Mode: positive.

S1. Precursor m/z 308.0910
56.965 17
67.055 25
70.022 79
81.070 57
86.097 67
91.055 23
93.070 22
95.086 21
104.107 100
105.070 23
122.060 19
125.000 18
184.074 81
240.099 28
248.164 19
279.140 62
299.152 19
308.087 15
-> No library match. No confident formula. Fragments with one fitting formula: 105.070 C8H9+, 104.107 C5H14NO+, 95.086 C7H11+, 93.070 C7H9+, 91.055 C7H7+, 86.097 C5H12N+, 81.070 C6H9+, 67.055 C5H7+. Retention time: 330 s.

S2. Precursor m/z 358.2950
67.055 54 = C5H7+
81.070 99 = C6H9+
93.070 60 = C7H9+
95.086 100 = C7H11+
96.089 43
105.070 50 = C8H9+
107.086 66 = C8H11+
109.101 61 = C8H13+
119.086 44 = C9H11+
121.101 53 = C9H13+
133.101 55 = C10H13+
135.117 51 = C10H15+
147.117 44 = C11H15+
148.120 38
161.132 41 = C12H17+
162.136 39
202.167 38
216.183 43
-> Best ion formula, uncertain: C20H40NO4+. This scan alone may not settle the call. Retention time: 330 s.

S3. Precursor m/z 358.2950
55.055 43 = C4H7+
67.055 57 = C5H7+
81.070 93 = C6H9+
83.086 44 = C6H11+
93.070 63 = C7H9+
95.086 100 = C7H11+
96.089 44
105.070 57 = C8H9+
107.086 75 = C8H11+
109.101 67 = C8H13+
119.085 53 = C9H11+
121.101 61 = C9H13+
133.101 51 = C10H13+
135.117 52 = C10H15+
136.120 39
147.117 41 = C11H15+
161.132 42 = C12H17+
202.167 43
-> Best ion formula, uncertain: C20H40NO4+. This scan alone may not settle the call. Retention time: 329 s.

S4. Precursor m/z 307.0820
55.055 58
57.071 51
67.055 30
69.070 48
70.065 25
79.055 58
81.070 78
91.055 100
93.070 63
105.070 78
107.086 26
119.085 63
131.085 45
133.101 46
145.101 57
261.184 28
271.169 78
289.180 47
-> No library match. No confident formula. Fragments with one fitting formula: 107.086 C8H11+, 105.070 C8H9+, 93.070 C7H9+, 91.055 C7H7+, 81.070 C6H9+, 79.055 C6H7+, 70.065 C4H8N+, 69.070 C5H9+, 67.055 C5H7+, 57.071 C4H9+, 55.055 C4H7+. Retention time: 329 s.

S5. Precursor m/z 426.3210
59.050 41 = C3H7O+
67.055 7 = C5H7+
86.097 9
89.060 38
95.086 9 = C7H11+
103.076 10 = C5H11O2+
104.108 10
145.102 8 = C11H13+
159.117 10 = C12H15+
184.073 29
196.810 7
213.163 10 = C16H21+
337.251 10 = C24H33O+ loss of H11NO4
355.263 100 = C24H35O2+ loss of H9NO3
373.274 36 = C24H37O3+ loss of 2 H2O + NH3
-> [M+NH4]+ of C24H40O5; probably cholic acid, CC(CCC(=O)O)C1CCC2C3C(O)CC4CC(O)CCC4(C)C3CC(O)C12C or a near isomer. Retention time: 332 s.
Chance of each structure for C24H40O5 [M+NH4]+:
- cholic acid, CC(CCC(=O)O)C1CCC2C3C(O)CC4CC(O)CCC4(C)C3CC(O)C12C (25%)
- 1,3,12-Trihydroxycholan-24-oic acid, CC(CCC(=O)O)C1CCC2C3CCC4CC(O)CC(O)C4(C)C3CC(O)C12C (7%)
- avicholic acid, CC(CCC(=O)O)C1C(O)CC2C3C(O)CC4CC(O)CCC4(C)C3CCC21C (7%)
- 1beta,3alpha,7alpha-Trihydroxy-5beta-cholan-24-oic Acid, CC(CCC(=O)O)C1CCC2C3C(O)CC4CC(O)CC(O)C4(C)C3CCC12C (5%)
- 6a,12a-Dihydroxylithocholic acid, CC(CCC(=O)O)C1CCC2C3CC(O)C4CC(O)CCC4(C)C3CC(O)C12C (4%)
- something else (52%)

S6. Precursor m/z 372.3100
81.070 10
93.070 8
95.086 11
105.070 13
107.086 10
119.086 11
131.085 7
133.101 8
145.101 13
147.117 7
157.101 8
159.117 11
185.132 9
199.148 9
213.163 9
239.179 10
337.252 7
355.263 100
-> Best ion formula, uncertain: C21H42NO4+. This scan alone may not settle the call. Some main peaks are unassigned, so the spectrum may be mixed. Retention time: 333 s.

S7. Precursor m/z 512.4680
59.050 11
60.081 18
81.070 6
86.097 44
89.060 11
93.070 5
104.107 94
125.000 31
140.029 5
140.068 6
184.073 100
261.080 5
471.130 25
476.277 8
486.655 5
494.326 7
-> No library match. No confident formula. Fragments with one fitting formula: 104.107 C5H14NO+, 89.060 C4H9O2+, 86.097 C5H12N+, 81.070 C6H9+, 60.081 C3H10N+, 59.050 C3H7O+. Retention time: 334 s.

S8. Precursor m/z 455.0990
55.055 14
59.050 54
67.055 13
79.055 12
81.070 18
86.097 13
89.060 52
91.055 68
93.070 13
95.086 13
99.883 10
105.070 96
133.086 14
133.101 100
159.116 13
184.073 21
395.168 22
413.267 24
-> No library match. No confident formula. Fragments with one fitting formula: 105.070 C8H9+, 95.086 C7H11+, 93.070 C7H9+, 91.055 C7H7+, 89.060 C4H9O2+, 86.097 C5H12N+, 81.070 C6H9+, 79.055 C6H7+, 67.055 C5H7+, 59.050 C3H7O+, 55.055 C4H7+. Retention time: 330 s.

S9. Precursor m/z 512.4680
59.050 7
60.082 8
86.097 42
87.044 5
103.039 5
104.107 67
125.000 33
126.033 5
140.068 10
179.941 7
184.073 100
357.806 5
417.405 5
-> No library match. No confident formula. Fragments with one fitting formula: 104.107 C5H14NO+, 103.039 C4H7O3+, 87.044 C4H7O2+, 86.097 C5H12N+, 60.082 C3H10N+, 59.050 C3H7O+. Retention time: 327 s.

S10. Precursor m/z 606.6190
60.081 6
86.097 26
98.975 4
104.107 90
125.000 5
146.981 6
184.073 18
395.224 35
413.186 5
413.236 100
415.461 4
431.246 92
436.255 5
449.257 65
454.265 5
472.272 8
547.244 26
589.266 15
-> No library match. No confident formula. Fragments with one fitting formula: 104.107 C5H14NO+, 86.097 C5H12N+, 60.081 C3H10N+. Retention time: 332 s.

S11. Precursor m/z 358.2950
67.055 56 = C5H7+
81.070 85 = C6H9+
82.074 31
83.086 34 = C6H11+
93.070 55 = C7H9+
95.086 100 = C7H11+
96.089 34
105.070 41 = C8H9+
107.086 69 = C8H11+
108.089 31
109.101 57 = C8H13+
119.086 40 = C9H11+
120.089 32
121.101 39 = C9H13+
133.101 43 = C10H13+
135.117 56 = C10H15+
147.117 36 = C11H15+
162.136 31
-> Best ion formula, uncertain: C20H40NO4+. This scan alone may not settle the call. Retention time: 333 s.

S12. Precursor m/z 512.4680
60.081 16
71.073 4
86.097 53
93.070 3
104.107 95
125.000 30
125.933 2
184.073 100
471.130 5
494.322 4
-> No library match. No confident formula. Fragments with one fitting formula: 104.107 C5H14NO+, 86.097 C5H12N+, 60.081 C3H10N+. Retention time: 330 s.

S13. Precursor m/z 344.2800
57.034 19 = C3H5O+
67.055 66 = C5H7+
69.071 44 = C5H9+
79.055 53 = C6H7+
81.070 70 = C6H9+
85.029 39 = C4H5O2+
86.097 56 = C5H12N+
91.055 38 = C7H7+
93.070 47 = C7H9+
95.049 46 = C6H7O+
95.086 45 = C7H11+
107.086 21 = C8H11+
109.065 61 = C7H9O+
123.080 50 = C8H11O+
241.236 54
291.196 71
328.181 100
329.190 44
-> Best ion formula, uncertain: C19H38NO4+. Retention time: 327 s.

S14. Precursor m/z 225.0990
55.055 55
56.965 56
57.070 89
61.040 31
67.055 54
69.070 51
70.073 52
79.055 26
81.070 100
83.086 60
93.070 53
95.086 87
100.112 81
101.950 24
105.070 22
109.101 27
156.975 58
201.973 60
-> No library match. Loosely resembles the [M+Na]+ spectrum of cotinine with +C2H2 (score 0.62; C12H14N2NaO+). No confident formula. Fragments with one fitting formula: 109.101 C8H13+, 105.070 C8H9+, 100.112 C6H14N+, 95.086 C7H11+, 93.070 C7H9+, 83.086 C6H11+, 81.070 C6H9+, 79.055 C6H7+, 69.070 C5H9+, 67.055 C5H7+, 57.070 C4H9+, 55.055 C4H7+. Retention time: 327 s.

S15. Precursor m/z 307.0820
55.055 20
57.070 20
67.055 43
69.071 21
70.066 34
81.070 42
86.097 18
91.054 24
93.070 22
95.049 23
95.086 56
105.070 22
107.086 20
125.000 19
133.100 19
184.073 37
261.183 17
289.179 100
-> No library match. No confident formula. Fragments with one fitting formula: 107.086 C8H11+, 105.070 C8H9+, 95.086 C7H11+, 93.070 C7H9+, 91.054 C7H7+, 86.097 C5H12N+, 81.070 C6H9+, 70.066 C4H8N+, 69.071 C5H9+, 67.055 C5H7+, 57.070 C4H9+, 55.055 C4H7+. Retention time: 333 s.

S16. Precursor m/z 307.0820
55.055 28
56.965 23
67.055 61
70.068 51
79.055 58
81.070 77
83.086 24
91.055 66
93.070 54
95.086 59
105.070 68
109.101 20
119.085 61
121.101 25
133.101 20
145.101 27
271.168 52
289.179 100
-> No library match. No confident formula. Fragments with one fitting formula: 133.101 C10H13+, 121.101 C9H13+, 105.070 C8H9+, 95.086 C7H11+, 93.070 C7H9+, 91.055 C7H7+, 83.086 C6H11+, 81.070 C6H9+, 79.055 C6H7+, 67.055 C5H7+, 55.055 C4H7+. Retention time: 330 s.

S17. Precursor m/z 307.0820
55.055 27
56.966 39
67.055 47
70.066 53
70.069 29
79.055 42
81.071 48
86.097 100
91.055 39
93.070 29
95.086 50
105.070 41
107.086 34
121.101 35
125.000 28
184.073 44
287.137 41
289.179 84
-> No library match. No confident formula. Fragments with one fitting formula: 107.086 C8H11+, 105.070 C8H9+, 95.086 C7H11+, 93.070 C7H9+, 91.055 C7H7+, 86.097 C5H12N+, 81.071 C6H9+, 79.055 C6H7+, 70.066 C4H8N+, 67.055 C5H7+, 55.055 C4H7+. Retention time: 334 s.

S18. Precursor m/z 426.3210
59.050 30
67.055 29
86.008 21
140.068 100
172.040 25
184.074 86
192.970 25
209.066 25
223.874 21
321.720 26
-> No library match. No confident formula. Fragments with one fitting formula: 67.055 C5H7+, 59.050 C3H7O+. Retention time: 327 s.

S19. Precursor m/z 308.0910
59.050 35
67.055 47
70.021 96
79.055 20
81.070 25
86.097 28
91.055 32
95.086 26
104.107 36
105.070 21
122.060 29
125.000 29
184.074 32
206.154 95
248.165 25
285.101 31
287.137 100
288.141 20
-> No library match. No confident formula. Fragments with one fitting formula: 104.107 C5H14NO+, 95.086 C7H11+, 91.055 C7H7+, 86.097 C5H12N+, 81.070 C6H9+, 79.055 C6H7+, 67.055 C5H7+, 59.050 C3H7O+. Retention time: 332 s.

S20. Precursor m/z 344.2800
56.966 40
67.055 35 = C5H7+
81.070 47 = C6H9+
83.086 39 = C6H11+
85.029 61 = C4H5O2+
93.070 34 = C7H9+
95.086 32 = C7H11+
98.976 72
105.070 25 = C8H9+
107.086 24 = C8H11+
123.081 45 = C8H11O+
286.131 24
291.195 42
295.137 24
304.143 100
324.655 25
328.180 37
344.279 35 = C19H38NO4+ precursor
-> The ion is C19H38NO4+. Retention time: 331 s.

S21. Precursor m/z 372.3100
55.055 13 = C4H7+
67.055 36 = C5H7+
71.050 13 = C4H7O+
79.055 36 = C6H7+
81.070 33 = C6H9+
86.097 29 = C5H12N+
91.055 31 = C7H7+
93.070 35 = C7H9+
95.086 33 = C7H11+
99.044 15 = C5H7O2+
105.070 29 = C8H9+
119.086 27 = C9H11+
121.101 18 = C9H13+
133.100 20 = C10H13+
137.045 14
159.117 16 = C12H15+
354.227 16
355.262 100
-> Best ion formula, uncertain: C21H42NO4+. Retention time: 332 s.

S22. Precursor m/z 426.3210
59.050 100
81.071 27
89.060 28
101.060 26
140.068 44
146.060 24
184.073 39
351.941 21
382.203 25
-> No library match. No confident formula. Fragments with one fitting formula: 89.060 C4H9O2+, 81.071 C6H9+, 59.050 C3H7O+. Retention time: 330 s.

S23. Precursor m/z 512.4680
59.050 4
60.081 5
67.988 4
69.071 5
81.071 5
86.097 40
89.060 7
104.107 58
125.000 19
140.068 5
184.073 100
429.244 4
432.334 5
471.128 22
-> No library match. No confident formula. Fragments with one fitting formula: 104.107 C5H14NO+, 89.060 C4H9O2+, 86.097 C5H12N+, 69.071 C5H9+, 60.081 C3H10N+. Retention time: 331 s.

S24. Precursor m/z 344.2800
55.055 27 = C4H7+
67.055 62 = C5H7+
81.070 66 = C6H9+
83.086 25 = C6H11+
85.029 86 = C4H5O2+
91.055 21 = C7H7+
95.086 57 = C7H11+
98.976 62
105.070 25 = C8H9+
109.102 26 = C8H13+
119.086 22 = C9H11+
121.101 22 = C9H13+
241.235 23
291.195 70
295.138 25
304.142 100
309.205 22
328.180 33
-> The ion is C19H38NO4+. Retention time: 332 s.

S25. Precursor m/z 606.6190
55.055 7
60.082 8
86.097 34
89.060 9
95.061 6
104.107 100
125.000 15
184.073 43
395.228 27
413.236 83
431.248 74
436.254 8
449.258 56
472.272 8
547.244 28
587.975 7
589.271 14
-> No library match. No confident formula. Fragments with one fitting formula: 104.107 C5H14NO+, 95.061 C5H7N2+, 89.060 C4H9O2+, 86.097 C5H12N+, 60.082 C3H10N+, 55.055 C4H7+. Retention time: 334 s.

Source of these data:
Mass spectrometer: Q Exactive
Preparation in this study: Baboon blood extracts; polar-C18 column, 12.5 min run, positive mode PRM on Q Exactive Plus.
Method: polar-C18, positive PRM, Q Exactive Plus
Run type: pooled QC
Dataset: Massive UTEP BB Pos PRM 04192019
